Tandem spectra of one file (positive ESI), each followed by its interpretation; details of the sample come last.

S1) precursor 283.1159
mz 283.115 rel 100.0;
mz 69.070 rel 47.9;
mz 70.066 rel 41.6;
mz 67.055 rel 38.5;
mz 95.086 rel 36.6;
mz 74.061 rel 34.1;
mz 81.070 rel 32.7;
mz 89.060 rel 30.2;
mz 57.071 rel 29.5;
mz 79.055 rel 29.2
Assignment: Low-mass fragments fit 95.086 C7H11+, 89.060 C4H9O2+, 81.070 C6H9+, 79.055 C6H7+, 74.061 C3H8NO+, 70.066 C4H8N+, 69.070 C5H9+, 67.055 C5H7+, 57.071 C4H9+. Commonly read as 89.060 (polyethylene glycol unit), 70.066 (proline immonium), though other structures fit. No formula scored well. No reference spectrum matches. RT 2.2 min.

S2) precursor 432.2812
mz 89.060 rel 100.0 assignment C4H9O2+;
mz 70.066 rel 87.2;
mz 86.097 rel 57.1;
mz 133.086 rel 57.1 assignment C6H13O3+;
mz 84.081 rel 54.4;
mz 415.253 rel 32.2;
mz 74.061 rel 30.3;
mz 129.102 rel 30.0;
mz 177.112 rel 23.0 assignment C8H17O4+;
mz 110.072 rel 21.5
Assignment: Ion formula probably C18H42NO10+. This scan alone may not settle the call. Estimated probability 0.85. RT 2.2 min.

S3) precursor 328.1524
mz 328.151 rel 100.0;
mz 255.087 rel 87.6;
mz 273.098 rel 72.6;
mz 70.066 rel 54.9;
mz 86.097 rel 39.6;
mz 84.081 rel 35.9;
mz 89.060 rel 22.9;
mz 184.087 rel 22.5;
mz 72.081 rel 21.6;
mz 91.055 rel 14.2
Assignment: Low-mass fragments fit 91.055 C7H7+, 89.060 C4H9O2+, 86.097 C5H12N+, 84.081 C5H10N+, 72.081 C4H10N+, 70.066 C4H8N+. Commonly read as 91.055 (benzyl or tropylium), 89.060 (polyethylene glycol unit), 84.081 (lysine or pipecolate immonium), though other structures fit. No formula scored well. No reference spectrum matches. RT 2.2 min.

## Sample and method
Sample origin: Mus musculus
Mass spectrometer: Q Exactive
Extract: methanol-water (1:1)
Latitude and longitude as deposited: 35.19 N, 97.44 W
Method: C8 column, positive mode, Q Exactive
Material: heart slices
Dataset: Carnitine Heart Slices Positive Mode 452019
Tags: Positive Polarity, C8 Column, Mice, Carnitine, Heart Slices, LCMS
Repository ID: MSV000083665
